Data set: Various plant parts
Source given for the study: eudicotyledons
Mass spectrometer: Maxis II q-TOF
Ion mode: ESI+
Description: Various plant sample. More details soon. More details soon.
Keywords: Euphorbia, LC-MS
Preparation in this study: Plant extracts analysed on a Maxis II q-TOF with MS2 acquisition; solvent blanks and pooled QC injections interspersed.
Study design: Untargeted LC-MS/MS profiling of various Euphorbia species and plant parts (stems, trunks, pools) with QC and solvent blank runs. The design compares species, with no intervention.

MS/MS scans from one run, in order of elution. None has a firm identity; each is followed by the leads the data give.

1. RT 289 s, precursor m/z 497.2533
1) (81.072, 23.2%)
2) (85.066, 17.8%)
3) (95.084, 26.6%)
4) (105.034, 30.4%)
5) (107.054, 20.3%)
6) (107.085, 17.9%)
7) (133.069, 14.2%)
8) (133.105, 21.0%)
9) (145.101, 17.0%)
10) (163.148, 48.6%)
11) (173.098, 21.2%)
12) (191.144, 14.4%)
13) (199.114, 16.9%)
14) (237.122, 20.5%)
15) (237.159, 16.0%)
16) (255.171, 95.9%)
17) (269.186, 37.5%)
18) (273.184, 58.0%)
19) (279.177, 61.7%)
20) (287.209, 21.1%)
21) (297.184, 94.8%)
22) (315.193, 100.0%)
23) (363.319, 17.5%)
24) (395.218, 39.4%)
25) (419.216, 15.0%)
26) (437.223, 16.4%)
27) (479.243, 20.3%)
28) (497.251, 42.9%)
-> Best ion formula, uncertain: C29H37O7+.

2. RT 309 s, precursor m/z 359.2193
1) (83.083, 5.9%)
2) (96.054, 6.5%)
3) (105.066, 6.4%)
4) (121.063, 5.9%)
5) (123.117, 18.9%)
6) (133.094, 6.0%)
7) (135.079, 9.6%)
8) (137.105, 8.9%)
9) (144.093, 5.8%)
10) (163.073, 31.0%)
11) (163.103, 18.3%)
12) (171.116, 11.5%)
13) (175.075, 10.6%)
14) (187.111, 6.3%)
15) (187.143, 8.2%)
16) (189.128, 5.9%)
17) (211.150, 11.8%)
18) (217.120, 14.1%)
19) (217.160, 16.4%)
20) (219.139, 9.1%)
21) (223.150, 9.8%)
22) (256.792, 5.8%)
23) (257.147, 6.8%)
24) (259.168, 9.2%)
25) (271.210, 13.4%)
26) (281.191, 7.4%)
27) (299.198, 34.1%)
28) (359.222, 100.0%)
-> Precursor loses C2H4O2 to 299.198. Fragments with one fitting formula: 171.116 C13H15+. Formula: undetermined. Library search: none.

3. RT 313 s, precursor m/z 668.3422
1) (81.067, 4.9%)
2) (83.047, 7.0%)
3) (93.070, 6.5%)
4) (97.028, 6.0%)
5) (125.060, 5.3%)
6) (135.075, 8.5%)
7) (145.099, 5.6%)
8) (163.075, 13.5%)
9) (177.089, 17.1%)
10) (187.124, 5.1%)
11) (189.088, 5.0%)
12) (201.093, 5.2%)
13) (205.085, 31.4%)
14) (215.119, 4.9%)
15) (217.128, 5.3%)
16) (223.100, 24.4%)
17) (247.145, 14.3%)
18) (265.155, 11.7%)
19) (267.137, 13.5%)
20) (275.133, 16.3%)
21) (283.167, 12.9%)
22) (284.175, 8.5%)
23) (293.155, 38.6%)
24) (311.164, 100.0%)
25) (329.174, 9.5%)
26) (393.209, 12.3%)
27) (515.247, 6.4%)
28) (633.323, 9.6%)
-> Fragments with one fitting formula: 125.060 C7H9O2+, 93.070 C7H9+. Formula: undetermined. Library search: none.

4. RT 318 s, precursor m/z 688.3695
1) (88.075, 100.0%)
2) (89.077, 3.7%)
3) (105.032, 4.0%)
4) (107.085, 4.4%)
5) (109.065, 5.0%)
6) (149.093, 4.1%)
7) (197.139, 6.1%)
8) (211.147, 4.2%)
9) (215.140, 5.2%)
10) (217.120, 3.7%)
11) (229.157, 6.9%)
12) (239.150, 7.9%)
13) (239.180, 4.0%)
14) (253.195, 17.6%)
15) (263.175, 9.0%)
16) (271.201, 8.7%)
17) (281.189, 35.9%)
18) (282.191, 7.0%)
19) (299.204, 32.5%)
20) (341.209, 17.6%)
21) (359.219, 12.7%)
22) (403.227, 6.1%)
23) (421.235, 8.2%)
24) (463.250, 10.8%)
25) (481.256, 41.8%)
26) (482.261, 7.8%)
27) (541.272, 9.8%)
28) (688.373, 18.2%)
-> Fragments with one fitting formula: 109.065 C7H9O+, 88.075 C4H10NO+. Formula: undetermined. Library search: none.

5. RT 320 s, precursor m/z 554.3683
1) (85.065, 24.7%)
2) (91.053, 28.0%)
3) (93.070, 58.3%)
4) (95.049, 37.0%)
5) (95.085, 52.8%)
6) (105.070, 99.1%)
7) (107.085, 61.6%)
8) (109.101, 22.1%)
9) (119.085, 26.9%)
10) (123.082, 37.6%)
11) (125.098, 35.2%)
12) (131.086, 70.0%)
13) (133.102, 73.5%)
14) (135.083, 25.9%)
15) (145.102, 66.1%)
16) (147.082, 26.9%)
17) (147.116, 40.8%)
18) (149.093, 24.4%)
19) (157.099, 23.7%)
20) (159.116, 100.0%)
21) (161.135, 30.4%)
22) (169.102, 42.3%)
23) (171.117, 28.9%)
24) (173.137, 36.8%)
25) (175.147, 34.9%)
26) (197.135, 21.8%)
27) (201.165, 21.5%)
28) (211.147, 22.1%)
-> Best ion formula, uncertain: C30H52NO8+. (p = 0.61).
Peaks: 85.065 C5H9O+; 91.053 C7H7+; 93.070 C7H9+; 95.049 C6H7O+; 95.085 C7H11+; 105.070 C8H9+; 107.085 C8H11+; 109.101 C8H13+; 119.085 C9H11+; 131.086 C10H11+; 147.116 C11H15+; 159.116 C12H15+; 171.117 C13H15+; 175.147 C13H19+; 211.147 C16H19+

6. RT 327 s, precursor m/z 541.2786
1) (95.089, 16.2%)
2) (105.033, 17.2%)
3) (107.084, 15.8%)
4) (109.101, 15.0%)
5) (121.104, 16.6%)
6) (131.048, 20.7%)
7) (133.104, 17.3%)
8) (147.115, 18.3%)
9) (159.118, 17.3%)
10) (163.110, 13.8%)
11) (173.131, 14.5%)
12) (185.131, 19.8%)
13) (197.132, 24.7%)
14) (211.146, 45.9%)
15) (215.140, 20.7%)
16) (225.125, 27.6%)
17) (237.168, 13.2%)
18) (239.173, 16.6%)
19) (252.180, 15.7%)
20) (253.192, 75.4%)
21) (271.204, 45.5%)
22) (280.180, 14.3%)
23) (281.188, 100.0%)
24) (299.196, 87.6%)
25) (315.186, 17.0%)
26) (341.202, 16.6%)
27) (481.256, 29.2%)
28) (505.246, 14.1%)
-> Composition C31H41O8+; not identified further.

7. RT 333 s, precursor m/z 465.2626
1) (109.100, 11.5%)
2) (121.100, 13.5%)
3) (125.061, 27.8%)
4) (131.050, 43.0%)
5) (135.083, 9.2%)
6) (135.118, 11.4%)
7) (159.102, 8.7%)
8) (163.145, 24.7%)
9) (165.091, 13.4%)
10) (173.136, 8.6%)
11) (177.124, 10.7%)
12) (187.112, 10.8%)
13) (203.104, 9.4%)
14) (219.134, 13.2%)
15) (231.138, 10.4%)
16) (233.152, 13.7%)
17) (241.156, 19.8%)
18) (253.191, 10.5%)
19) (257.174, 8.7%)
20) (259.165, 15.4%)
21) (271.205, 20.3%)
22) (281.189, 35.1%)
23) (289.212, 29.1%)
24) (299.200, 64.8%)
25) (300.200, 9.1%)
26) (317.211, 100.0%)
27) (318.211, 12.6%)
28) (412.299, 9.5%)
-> Likely formula C29H36O5 ([M+H]+, ion C29H37O5+). (p = 0.82).
Peaks: 109.100 C8H13+; 165.091 C10H13O2+; 187.112 C13H15O+; 231.138 C15H19O2+; 233.152 C15H21O2+; 241.156 C17H21O+; 257.174 C14H25O4+; 271.205 C19H27O+ (C10H10O4 lost); 281.189 C20H25O+ (C9H12O4 lost); 299.200 C20H27O2+ (C9H10O3 lost); 317.211 C20H29O3+ (C9H8O2 lost)

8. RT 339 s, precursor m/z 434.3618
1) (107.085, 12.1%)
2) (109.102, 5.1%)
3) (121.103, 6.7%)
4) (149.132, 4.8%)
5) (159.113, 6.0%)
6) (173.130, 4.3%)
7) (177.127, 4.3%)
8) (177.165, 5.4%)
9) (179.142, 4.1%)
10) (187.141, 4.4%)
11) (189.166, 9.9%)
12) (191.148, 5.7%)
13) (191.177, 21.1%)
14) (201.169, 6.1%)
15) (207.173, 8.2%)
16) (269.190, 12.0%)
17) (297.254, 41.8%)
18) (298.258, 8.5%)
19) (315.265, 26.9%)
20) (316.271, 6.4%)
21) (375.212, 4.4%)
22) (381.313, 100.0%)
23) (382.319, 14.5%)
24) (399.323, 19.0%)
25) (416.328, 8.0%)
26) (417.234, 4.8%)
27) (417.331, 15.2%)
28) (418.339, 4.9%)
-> Precursor loses H2O + NH3 to 399.323. Fragments with one fitting formula: 107.085 C8H11+. Formula: undetermined. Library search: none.

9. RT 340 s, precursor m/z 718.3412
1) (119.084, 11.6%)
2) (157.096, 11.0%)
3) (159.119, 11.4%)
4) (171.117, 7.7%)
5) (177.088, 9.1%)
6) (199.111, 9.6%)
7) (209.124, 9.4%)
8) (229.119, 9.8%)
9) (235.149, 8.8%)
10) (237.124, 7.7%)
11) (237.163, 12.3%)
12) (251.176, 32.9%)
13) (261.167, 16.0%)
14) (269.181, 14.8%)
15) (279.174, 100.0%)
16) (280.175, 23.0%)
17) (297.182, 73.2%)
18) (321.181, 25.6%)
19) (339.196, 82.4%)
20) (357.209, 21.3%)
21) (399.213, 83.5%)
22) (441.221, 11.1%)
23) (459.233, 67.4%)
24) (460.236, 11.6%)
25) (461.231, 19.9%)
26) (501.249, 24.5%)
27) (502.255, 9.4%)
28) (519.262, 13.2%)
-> Likely formula C37H48O13 ([M+NH4]+, ion C37H52NO13+). Likely class: Prenol lipids. (p = 0.80).
Peaks: 119.084 C9H11+; 171.117 C13H15+; 199.111 C14H15O+; 235.149 C18H19+; 237.163 C18H21+; 261.167 C13H25O5+; 279.174 C20H23O+; 297.182 C20H25O2+; 339.196 C22H27O3+; 357.209 C15H33O9+; 399.213 C24H31O5+; 459.233 C26H35O7+; 461.231 C29H33O5+; 501.249 C28H37O8+; 519.262 C31H37NO6+•

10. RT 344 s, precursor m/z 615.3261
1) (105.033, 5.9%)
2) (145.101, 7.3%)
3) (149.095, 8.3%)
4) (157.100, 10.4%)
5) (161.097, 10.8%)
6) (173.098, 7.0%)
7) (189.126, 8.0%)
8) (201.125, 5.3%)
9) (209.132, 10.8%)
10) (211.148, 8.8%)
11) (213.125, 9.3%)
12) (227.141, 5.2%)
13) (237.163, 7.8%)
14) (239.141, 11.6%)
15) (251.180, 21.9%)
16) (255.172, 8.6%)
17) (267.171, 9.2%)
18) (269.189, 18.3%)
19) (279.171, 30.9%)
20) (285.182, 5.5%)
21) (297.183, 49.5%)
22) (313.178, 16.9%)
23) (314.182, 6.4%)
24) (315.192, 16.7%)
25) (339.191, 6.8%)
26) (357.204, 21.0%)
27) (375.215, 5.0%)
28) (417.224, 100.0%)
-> Best ion formula, uncertain: C33H47N2O9+. This ion alone may not settle the call. (p = 0.90).
Peaks: 105.033 C7H5O+; 145.101 C11H13+; 149.095 C10H13O+; 157.100 C12H13+; 189.126 C13H17O+; 209.132 C16H17+; 211.148 C16H19+; 227.141 C16H19O+; 237.163 C18H21+; 239.141 C17H19O+; 251.180 C19H23+; 255.172 C18H23O+; 269.189 C19H25O+; 297.183 C20H25O2+; 313.178 C20H25O3+; 315.192 C15H27N2O5+; 339.191 C17H27N2O5+; 357.204 C22H29O4+; 375.215 C22H31O5+

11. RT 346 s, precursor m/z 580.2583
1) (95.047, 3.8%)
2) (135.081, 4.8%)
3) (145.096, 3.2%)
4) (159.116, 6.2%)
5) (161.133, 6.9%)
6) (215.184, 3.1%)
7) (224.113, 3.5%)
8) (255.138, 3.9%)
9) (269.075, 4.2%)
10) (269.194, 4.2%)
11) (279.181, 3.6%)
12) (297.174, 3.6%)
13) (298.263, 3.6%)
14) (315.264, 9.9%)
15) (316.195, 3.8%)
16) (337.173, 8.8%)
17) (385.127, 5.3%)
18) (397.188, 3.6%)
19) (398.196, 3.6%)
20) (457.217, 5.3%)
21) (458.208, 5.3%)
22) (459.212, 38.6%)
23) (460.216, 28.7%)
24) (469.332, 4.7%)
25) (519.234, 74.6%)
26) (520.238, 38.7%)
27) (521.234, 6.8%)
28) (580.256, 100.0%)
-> Precursor loses C2H4O2 to 520.238. Fragments with one fitting formula: 159.116 C12H15+, 135.081 C9H11O+. Formula: undetermined. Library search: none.

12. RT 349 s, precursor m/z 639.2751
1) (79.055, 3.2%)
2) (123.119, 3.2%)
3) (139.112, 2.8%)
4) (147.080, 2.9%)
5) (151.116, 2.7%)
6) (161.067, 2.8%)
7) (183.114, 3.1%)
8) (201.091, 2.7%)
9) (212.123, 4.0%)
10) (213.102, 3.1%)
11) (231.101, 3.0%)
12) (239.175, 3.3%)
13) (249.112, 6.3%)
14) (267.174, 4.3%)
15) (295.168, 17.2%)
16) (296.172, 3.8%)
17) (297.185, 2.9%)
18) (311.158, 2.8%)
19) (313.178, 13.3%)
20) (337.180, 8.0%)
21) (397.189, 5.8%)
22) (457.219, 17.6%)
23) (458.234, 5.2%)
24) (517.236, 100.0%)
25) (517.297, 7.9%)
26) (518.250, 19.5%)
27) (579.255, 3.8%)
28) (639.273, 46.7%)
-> Best ion formula, uncertain: C33H44NaO11+. (p = 0.57).
Peaks: 249.112 C14H17O4+; 267.174 C19H23O+; 295.168 C20H23O2+; 337.180 C22H25O3+; 517.236 C26H38NaO9+ (C7H6O2 lost); 518.250 C28H38O9+•; 639.273 C33H44NaO11+ precursor

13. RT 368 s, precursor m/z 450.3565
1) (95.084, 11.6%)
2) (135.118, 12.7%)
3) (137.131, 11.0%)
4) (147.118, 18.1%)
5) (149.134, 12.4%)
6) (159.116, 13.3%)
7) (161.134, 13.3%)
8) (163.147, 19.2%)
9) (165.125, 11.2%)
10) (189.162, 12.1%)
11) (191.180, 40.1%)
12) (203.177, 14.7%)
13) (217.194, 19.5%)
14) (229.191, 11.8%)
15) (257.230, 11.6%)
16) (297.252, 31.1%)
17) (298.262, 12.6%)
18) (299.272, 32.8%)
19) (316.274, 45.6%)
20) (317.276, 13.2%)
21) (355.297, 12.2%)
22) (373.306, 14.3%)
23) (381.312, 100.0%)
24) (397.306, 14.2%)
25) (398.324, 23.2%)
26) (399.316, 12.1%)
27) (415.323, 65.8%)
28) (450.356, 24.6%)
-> Composition C27H48NO4+; not identified further. A better scan would help confirm this.

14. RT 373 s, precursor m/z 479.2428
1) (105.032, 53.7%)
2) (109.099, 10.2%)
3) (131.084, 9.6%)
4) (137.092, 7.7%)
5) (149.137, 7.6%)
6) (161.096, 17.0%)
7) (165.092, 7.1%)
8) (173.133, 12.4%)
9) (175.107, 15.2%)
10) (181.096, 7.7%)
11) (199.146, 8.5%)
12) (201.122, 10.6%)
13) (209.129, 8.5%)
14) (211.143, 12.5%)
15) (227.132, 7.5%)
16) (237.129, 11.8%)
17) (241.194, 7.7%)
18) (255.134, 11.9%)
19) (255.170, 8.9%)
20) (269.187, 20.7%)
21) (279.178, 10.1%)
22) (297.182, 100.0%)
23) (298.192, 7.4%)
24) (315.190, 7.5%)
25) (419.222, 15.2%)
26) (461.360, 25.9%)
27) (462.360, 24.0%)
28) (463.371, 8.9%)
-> Best ion formula, uncertain: C29H35O6+. May be an in-source fragment. Some main peaks are unassigned, so the spectrum may be mixed.

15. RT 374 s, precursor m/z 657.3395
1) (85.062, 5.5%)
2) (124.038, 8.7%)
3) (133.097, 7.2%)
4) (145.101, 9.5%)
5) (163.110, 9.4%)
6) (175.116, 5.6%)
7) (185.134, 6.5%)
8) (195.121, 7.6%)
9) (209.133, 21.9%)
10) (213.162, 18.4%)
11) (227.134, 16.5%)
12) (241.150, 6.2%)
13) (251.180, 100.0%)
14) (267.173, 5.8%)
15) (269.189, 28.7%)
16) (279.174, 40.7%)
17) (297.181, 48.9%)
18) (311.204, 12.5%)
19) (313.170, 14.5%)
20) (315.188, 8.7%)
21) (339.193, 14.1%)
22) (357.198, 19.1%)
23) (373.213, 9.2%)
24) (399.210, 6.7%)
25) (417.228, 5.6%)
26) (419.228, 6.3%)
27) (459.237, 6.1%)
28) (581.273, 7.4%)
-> Best ion formula, uncertain: C35H49N2O10+. This ion alone may not settle the call. (p = 0.67).
Peaks: 145.101 C11H13+; 163.110 C11H15O+; 195.121 C8H19O5+; 209.133 C16H17+; 213.162 C16H21+; 267.173 C19H23O+; 269.189 C19H25O+; 279.174 C20H23O+; 297.181 C15H25N2O4+; 311.204 C14H31O7+; 313.170 C22H21N2+; 339.193 C22H27O3+; 399.210 C19H31N2O7+; 419.228 C20H35O9+; 459.237 C26H35O7+ (C9H14N2O3 lost); 581.273 C33H41O9+ (C2H8N2O lost)

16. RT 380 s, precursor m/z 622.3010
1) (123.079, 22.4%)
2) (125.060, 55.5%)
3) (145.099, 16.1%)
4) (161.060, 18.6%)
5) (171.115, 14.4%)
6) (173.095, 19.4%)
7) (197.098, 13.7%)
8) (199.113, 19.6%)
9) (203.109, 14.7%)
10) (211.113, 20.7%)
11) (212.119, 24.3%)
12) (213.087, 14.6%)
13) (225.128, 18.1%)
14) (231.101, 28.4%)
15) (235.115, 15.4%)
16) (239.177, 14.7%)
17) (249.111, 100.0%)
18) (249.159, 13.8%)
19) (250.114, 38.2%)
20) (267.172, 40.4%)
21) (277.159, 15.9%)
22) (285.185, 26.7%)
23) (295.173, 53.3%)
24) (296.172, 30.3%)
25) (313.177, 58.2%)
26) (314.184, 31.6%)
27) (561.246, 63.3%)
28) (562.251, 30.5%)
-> Fragments with one fitting formula: 125.060 C7H9O2+. Formula: undetermined. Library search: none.

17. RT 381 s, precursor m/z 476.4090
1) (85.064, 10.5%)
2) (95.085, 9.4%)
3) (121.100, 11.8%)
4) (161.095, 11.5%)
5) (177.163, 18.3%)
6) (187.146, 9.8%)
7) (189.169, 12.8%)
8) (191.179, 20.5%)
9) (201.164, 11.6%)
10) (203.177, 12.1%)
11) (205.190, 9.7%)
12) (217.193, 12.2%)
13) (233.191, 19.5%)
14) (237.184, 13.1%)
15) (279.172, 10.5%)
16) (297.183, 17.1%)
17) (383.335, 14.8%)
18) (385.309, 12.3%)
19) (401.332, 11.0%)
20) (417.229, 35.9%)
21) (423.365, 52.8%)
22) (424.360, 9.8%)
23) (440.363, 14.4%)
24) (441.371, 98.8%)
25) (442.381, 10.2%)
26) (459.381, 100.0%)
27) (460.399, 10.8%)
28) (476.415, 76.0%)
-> Precursor loses NH3 to 459.381, H2O + NH3 to 441.371. Fragments with one fitting formula: 95.085 C7H11+. Formula: undetermined. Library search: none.

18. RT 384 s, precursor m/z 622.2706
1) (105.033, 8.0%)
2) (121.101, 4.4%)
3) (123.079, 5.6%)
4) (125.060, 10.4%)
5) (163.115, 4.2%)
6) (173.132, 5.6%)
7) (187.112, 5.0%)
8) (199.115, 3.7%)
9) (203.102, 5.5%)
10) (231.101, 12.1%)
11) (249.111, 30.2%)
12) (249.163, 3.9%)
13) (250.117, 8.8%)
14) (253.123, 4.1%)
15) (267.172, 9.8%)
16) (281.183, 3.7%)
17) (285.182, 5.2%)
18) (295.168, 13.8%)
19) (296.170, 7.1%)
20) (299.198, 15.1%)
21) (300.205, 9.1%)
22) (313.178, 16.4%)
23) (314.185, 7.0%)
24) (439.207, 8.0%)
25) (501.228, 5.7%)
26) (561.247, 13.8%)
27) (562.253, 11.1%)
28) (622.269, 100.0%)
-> Fragments with one fitting formula: 173.132 C13H17+, 125.060 C7H9O2+. Formula: undetermined. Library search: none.

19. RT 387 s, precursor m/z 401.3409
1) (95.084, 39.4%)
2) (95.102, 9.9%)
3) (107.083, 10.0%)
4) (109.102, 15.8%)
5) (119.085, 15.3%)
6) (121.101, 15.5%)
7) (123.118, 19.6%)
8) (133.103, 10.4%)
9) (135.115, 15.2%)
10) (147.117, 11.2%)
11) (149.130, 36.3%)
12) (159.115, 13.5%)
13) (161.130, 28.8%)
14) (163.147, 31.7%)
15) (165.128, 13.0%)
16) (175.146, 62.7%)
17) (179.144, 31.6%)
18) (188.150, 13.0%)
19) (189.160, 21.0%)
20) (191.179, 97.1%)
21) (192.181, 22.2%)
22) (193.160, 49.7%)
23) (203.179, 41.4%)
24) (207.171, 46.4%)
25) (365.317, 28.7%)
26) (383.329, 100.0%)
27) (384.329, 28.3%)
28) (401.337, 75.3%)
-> Precursor loses H2O to 383.329. Fragments with one fitting formula: 165.128 C11H17O+, 163.147 C12H19+, 147.117 C11H15+, 119.085 C9H11+. Formula: undetermined. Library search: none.
